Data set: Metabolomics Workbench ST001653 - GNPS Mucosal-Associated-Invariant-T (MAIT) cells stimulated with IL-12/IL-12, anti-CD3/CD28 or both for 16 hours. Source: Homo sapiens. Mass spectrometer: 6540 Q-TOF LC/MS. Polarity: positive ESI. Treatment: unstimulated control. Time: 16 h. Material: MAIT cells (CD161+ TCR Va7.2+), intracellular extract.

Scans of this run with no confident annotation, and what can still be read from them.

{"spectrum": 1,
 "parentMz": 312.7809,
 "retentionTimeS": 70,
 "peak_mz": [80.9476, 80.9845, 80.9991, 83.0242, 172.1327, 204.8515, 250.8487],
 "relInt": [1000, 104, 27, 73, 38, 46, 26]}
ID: Likely inorganic or metal-containing ion. Estimated probability 0.65.

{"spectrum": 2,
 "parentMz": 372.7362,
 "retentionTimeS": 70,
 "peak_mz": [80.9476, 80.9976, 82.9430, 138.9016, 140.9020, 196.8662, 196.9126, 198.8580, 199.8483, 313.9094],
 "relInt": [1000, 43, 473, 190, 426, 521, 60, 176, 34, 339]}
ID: Likely inorganic or metal-containing ion. Estimated probability 0.80.

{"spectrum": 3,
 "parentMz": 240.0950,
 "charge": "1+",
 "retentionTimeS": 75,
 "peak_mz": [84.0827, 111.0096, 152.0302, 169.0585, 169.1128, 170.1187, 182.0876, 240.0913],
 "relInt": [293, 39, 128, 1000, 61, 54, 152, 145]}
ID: [M+Na]+ of C8H15N3O4; a weak lead is Alanyl-l-glutamine, CC(N)C(=O)NC(CCC(N)=O)C(=O)O or something close to it. Estimated probability 0.52.
Peak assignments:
- 169.0585 C5H10N2NaO3+ loss of C3H5NO

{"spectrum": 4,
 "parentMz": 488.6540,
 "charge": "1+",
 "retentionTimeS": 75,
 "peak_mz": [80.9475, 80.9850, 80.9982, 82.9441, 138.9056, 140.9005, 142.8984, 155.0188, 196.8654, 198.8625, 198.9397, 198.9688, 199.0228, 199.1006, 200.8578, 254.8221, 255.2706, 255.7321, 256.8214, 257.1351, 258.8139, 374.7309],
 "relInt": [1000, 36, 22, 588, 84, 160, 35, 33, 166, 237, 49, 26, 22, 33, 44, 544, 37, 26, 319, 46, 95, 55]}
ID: Likely inorganic or metal-containing ion. Estimated probability 0.80.

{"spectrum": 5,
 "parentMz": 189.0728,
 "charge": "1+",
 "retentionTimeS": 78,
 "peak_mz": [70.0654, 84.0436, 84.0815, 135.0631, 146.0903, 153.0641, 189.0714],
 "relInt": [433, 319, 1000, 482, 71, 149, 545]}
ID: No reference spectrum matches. No formula scored well. By mass alone: 84.0436 C4H6NO+.

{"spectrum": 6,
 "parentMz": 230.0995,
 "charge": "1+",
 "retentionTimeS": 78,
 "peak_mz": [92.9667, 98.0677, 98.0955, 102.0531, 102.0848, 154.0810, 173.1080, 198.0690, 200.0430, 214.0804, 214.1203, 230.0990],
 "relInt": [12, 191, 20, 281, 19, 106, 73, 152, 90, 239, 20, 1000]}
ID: Ion formula C8H17NNaO5+; adduct and structure open. This ion alone may not settle the call.

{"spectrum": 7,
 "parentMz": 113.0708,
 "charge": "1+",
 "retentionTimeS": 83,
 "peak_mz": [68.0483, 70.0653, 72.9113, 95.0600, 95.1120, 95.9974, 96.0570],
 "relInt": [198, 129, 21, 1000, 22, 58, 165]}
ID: Ion C5H9N2O+, likely [M+H]+ of C5H8N2O; structure open. Estimated probability 0.81.
Peak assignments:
- 70.0653 C4H8N+ loss of HNCO
- 95.0600 C5H7N2+ loss of H2O
Structure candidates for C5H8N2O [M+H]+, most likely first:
- (1-methylimidazol-4-yl)methanol, Cn1cnc(CO)c1 (0.17)
- other (0.83)

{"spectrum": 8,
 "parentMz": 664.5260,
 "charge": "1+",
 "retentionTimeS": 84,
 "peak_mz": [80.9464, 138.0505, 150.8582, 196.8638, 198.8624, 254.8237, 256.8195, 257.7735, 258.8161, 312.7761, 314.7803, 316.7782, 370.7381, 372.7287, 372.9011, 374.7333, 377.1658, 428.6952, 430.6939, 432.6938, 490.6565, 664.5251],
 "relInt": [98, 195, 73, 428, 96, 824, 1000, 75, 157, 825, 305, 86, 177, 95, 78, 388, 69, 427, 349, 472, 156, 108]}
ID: Likely inorganic or metal-containing ion. Estimated probability 0.80.

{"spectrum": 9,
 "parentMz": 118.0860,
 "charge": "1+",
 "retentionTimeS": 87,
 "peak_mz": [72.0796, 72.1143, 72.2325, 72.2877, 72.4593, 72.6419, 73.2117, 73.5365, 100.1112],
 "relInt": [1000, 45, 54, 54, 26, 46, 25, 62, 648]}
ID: Best ion formula, uncertain: C5H12NO2+. This scan alone may not settle the call.

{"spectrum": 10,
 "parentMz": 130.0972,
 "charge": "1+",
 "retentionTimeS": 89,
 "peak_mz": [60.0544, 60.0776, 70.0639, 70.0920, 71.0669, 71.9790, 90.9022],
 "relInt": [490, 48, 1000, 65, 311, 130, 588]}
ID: Best ion formula, uncertain: C5H12N3O+.

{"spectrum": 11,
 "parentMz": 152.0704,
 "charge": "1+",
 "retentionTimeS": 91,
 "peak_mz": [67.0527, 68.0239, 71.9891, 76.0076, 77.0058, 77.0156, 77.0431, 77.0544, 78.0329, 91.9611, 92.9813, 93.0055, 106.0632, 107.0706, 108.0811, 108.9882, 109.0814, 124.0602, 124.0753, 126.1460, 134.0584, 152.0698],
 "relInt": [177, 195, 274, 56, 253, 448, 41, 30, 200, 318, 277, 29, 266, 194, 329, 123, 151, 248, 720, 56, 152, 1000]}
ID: Ion C8H10NO2+, likely [M+H]+ of C8H9NO2; structure open.

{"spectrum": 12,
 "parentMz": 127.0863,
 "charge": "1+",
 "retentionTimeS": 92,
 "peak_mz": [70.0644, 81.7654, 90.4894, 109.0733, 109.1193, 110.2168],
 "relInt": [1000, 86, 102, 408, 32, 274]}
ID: Ion C6H11N2O+, likely [M+H]+ of C6H10N2O; structure open. Estimated probability 0.91.
Peak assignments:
- 70.0644 C4H8N+ loss of C2H3NO
Structure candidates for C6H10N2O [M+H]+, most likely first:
- 4-Morpholineacetonitrile, N#CCN1CCOCC1 (0.37)
- other (0.63)

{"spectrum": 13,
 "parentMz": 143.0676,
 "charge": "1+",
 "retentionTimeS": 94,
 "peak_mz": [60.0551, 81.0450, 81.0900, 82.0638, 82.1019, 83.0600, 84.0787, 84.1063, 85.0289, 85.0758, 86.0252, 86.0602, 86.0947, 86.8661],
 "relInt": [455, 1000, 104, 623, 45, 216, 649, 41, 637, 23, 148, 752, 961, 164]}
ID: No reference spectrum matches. No formula scored well. By mass alone: 86.0602 C4H8NO+, 85.0289 C4H5O2+, 83.0600 C4H7N2+, 81.0450 C4H5N2+.

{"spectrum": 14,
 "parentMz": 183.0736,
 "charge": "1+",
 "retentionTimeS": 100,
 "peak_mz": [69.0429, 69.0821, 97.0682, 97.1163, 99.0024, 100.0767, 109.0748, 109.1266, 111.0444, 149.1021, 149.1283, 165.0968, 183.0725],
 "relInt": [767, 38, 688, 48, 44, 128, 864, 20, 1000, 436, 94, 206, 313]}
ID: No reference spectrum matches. No formula scored well.

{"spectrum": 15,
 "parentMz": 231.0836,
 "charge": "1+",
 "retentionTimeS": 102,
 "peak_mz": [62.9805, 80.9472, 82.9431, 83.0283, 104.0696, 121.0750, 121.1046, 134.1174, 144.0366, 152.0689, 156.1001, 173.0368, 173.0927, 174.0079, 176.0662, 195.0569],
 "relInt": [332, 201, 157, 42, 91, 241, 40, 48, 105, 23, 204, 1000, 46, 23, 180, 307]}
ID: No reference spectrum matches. No formula scored well. By mass alone: 121.0750 C7H9N2+.

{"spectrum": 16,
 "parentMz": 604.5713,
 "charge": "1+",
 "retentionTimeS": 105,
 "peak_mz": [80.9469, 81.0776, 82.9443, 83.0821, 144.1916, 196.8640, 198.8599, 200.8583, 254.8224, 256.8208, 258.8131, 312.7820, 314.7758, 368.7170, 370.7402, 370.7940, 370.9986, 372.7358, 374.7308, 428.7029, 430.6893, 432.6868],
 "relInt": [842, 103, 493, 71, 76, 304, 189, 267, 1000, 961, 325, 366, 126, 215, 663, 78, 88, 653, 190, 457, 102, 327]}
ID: Likely inorganic or metal-containing ion. Estimated probability 0.80.

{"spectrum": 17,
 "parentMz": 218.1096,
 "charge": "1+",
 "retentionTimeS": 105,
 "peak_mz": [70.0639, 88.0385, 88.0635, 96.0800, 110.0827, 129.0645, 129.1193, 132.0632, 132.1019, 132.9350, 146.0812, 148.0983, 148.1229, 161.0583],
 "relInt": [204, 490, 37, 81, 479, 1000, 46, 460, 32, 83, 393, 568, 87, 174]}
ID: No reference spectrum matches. No formula scored well.

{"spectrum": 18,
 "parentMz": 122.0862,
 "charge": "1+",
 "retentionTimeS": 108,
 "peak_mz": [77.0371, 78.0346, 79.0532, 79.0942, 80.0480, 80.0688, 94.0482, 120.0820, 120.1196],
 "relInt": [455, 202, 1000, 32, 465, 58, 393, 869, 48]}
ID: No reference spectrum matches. No formula scored well. By mass alone: 78.0346 C5H4N+.

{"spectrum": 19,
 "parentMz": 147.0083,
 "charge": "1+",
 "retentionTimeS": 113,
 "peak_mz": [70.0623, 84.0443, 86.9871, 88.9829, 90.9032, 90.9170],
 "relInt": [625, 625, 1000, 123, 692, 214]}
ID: Tentatively Ethyl methanesulfonate, CCOS(C)(=O)=O (C3H8O3S, [M+Na]+). Much of the strong signal is not assigned to this ion.

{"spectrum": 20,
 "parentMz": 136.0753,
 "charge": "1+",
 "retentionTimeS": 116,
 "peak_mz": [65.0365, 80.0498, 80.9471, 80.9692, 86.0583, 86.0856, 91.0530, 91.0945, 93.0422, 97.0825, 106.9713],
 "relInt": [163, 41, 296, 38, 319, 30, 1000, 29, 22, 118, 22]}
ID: Ion formula C8H10NO+; adduct and structure open.

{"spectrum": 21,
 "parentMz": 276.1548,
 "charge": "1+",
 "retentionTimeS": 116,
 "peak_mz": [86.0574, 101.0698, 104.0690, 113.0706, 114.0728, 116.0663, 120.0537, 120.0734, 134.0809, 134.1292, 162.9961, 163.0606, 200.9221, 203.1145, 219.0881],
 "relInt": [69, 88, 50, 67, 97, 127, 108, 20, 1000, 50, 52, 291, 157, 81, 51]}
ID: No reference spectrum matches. Ranked ion formulas (unconfirmed): C11H22N3O5+ (score 0.15, explains 49%). By mass alone: 134.1292 C5H16N3O+, 134.0809 C5H12NO3+, 113.0706 C5H9N2O+, 101.0698 C4H9N2O+.

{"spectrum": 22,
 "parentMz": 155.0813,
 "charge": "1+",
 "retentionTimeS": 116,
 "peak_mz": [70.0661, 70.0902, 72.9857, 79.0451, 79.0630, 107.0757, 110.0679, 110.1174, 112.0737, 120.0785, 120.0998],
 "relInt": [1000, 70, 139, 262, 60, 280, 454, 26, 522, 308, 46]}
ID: Ion C7H11N2O2+, likely [M+H]+ of C7H10N2O2; structure open. Much of the strong signal is not assigned to this ion.
